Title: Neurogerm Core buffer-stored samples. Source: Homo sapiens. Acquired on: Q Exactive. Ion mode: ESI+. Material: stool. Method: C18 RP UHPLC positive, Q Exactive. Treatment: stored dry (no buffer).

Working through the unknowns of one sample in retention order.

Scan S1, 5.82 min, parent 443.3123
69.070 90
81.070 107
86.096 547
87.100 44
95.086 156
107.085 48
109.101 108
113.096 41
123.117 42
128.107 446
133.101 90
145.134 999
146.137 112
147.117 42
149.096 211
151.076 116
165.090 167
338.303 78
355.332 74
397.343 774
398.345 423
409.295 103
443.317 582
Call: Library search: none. Formula: undetermined. Low-mass fragments fit 149.096 C10H13O+, 145.134 C7H17N2O+, 133.101 C10H13+, 128.107 C7H14NO+, 109.101 C8H13+, 95.086 C7H11+, 86.096 C5H12N+, 81.070 C6H9+, 69.070 C5H9+.

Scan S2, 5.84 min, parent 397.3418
72.045 43 C3H6NO+
86.096 610 C5H12N+
128.107 444 C7H14NO+
145.134 999 C7H17N2O+
338.305 82 C21H40NO2+ (C2H5NO lost)
355.332 71 C21H43N2O2+ (C2H2O lost)
397.346 489 C23H45N2O3+ precursor
Call: Ion formula probably C23H45N2O3+. (p = 0.55)

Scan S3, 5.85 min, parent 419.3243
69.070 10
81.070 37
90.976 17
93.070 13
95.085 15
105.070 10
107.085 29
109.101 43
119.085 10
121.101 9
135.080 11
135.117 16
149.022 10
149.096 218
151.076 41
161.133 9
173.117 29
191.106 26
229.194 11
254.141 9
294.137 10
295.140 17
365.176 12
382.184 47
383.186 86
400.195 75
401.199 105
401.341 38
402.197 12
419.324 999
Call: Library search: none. Formula: undetermined. Low-mass fragments fit 149.096 C10H13O+, 135.117 C10H15+, 135.080 C9H11O+, 109.101 C8H13+, 107.085 C8H11+, 95.085 C7H11+, 93.070 C7H9+, 81.070 C6H9+.

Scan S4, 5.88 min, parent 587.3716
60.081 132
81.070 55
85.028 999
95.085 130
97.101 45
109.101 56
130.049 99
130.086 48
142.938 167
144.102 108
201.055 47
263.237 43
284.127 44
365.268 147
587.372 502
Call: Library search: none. Formula: undetermined. Low-mass fragments fit 144.102 C7H14NO2+, 130.049 C5H8NO3+, 109.101 C8H13+, 95.085 C7H11+, 85.028 C4H5O2+, 81.070 C6H9+, 60.081 C3H10N+.

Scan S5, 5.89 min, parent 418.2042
69.070 44 C5H9+
81.070 309 C6H9+
90.976 71
93.070 45 C7H9+
95.085 160 C7H11+
107.086 52 C8H11+
109.101 154 C8H13+
119.085 63 C9H11+
121.101 50 C9H13+
133.101 85 C10H13+
135.117 149 C10H15+
145.102 65 C11H13+
149.096 88 C10H13O+
149.133 63 C11H17+
151.075 864 C9H11O2+
152.079 97
177.092 47
187.147 45 C14H19+
191.106 426 C12H15O2+
192.109 43
205.123 68 C13H17O2+
213.049 41
294.134 322
367.161 66
381.317 72
382.183 934 C23H28NO2S+ (2 H2O lost)
383.189 64
400.194 999 C23H30NO3S+ (H2O lost)
401.198 87
418.207 555 C23H32NO4S+ precursor
Call: Ion formula probably C23H32NO4S+. (p = 0.63).
Ranked candidates for C23H31NO4S [M+H]+: 19% CC1=CCC2C(C1)c1c(O)cc(CC#CCCCNS(C)(=O)=O)cc1OC2(C)C | 81% none of these

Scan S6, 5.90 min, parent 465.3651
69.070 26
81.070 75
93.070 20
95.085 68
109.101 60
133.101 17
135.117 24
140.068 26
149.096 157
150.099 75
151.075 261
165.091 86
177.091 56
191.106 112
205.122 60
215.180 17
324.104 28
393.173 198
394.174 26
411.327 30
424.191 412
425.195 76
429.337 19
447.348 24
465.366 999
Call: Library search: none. Formula: undetermined. Low-mass fragments fit 149.096 C10H13O+, 135.117 C10H15+, 109.101 C8H13+, 95.085 C7H11+, 81.070 C6H9+, 69.070 C5H9+.

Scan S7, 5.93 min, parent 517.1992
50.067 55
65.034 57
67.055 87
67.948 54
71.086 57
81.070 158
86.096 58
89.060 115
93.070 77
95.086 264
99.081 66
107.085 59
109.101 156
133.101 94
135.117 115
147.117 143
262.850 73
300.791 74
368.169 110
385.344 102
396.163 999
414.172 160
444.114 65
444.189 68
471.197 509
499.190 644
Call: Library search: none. Tentative formulas, best first: C26H33N2O7S+ (86% of fragment height). Precursor loses H2O to 499.190. Low-mass fragments fit 147.117 C11H15+, 135.117 C10H15+, 133.101 C10H13+, 109.101 C8H13+, 107.085 C8H11+, 99.081 C6H11O+, 95.086 C7H11+, 93.070 C7H9+, 89.060 C4H9O2+, 86.096 C5H12N+, 81.070 C6H9+, 71.086 C5H11+, 67.055 C5H7+.

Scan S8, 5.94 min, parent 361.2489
84.081 41 C5H10N+
86.096 495 C5H12N+
112.075 82 C6H10NO+
135.044 421 C8H7O2+
194.154 62 C12H20NO+
213.091 76
231.101 82 C14H15O3+
316.190 999 C19H26NO3+ (C2H7N lost)
317.194 105
Call: Likely formula C21H32N2O3 ([M+H]+, ion C21H33N2O3+). Likely class: Benzodioxoles. (p = 0.75)

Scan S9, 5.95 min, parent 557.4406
67.054 323 C5H7+
69.070 158 C5H9+
79.054 165 C6H7+
81.070 665 C6H9+
83.086 136 C6H11+
93.070 250 C7H9+
95.085 999 C7H11+
97.101 150 C7H13+
105.070 176 C8H9+
107.086 321 C8H11+
109.101 556 C8H13+
119.085 204 C9H11+
121.101 470 C9H13+
123.117 226 C9H15+
131.085 160 C10H11+
133.101 237 C10H13+
135.116 419 C10H15+
145.101 277 C11H13+
147.117 173 C11H15+
149.133 230 C11H17+
159.117 144 C12H15+
161.133 131 C12H17+
173.132 188 C13H17+
175.148 143 C13H19+
187.148 145 C14H19+
189.163 109 C14H21+
201.162 76
251.200 261 C16H27O2+
265.216 98 C17H29O2+
279.231 167 C18H31O2+
449.376 147
467.388 519 C32H51O2+ (H10O5 lost)
468.390 113
485.398 834 C32H53O3+ (H8O4 lost)
486.403 152
503.407 300 C32H55O4+ (3 H2O lost)
Call: Likely formula C32H60O7 ([M+H]+, ion C32H61O7+). (p = 0.89)

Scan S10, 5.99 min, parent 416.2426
60.045 64 C2H6NO+
69.070 65 C5H9+
81.070 185 C6H9+
95.086 127 C7H11+
106.050 278 C3H8NO3+
116.034 74 C4H6NO3+
119.086 137 C9H11+
121.101 70 C9H13+
145.061 419
147.080 93 C10H11O+
165.091 77 C10H13O2+
193.122 286 C12H17O2+
217.123 62 C14H17O2+
231.138 174 C15H19O2+
237.222 117 C16H29O+
257.154 41 C17H21O2+
266.248 41
284.257 40
299.200 659 C20H27O2+
312.253 155
327.195 999 C21H27O3+ (C3H7NO2 lost)
328.198 104
381.277 40
399.285 107
Call: Likely formula C24H33NO5 ([M+H]+, ion C24H34NO5+). (p = 0.80)

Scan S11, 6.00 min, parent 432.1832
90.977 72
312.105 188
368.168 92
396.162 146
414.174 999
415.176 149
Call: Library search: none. Tentative formulas, best first: C22H28FN3O3P+ (74% of fragment height). Precursor loses H2O to 414.174, 2 H2O to 396.162.

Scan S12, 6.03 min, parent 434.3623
76.076 46 C3H10NO+
163.075 41 C10H11O2+
165.091 999 C10H13O2+
Call: Ion formula probably C27H48NO3+. (p = 0.75)

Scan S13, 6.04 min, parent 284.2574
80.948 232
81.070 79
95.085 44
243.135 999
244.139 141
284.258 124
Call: Ion formula probably C17H34NO2+. The call may need more than this one scan. Some main peaks are unassigned, so the spectrum may be mixed.

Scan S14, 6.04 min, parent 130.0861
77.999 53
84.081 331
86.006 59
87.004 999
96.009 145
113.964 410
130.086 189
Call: Ion formula probably C6H12NO2+. Some main peaks are unassigned, so the spectrum may be mixed.

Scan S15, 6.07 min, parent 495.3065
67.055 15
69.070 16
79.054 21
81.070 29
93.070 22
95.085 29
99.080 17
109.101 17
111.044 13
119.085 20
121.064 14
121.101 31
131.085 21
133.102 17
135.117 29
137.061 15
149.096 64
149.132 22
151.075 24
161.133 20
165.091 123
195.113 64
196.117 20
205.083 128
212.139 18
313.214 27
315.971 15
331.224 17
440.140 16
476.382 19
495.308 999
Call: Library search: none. Formula: undetermined. Low-mass fragments fit 161.133 C12H17+, 149.132 C11H17+, 135.117 C10H15+, 133.102 C10H13+, 131.085 C10H11+, 121.101 C9H13+, 119.085 C9H11+, 111.044 C6H7O2+, 109.101 C8H13+, 99.080 C6H11O+, 95.085 C7H11+, 93.070 C7H9+, 81.070 C6H9+, 79.054 C6H7+, 69.070 C5H9+, 67.055 C5H7+.
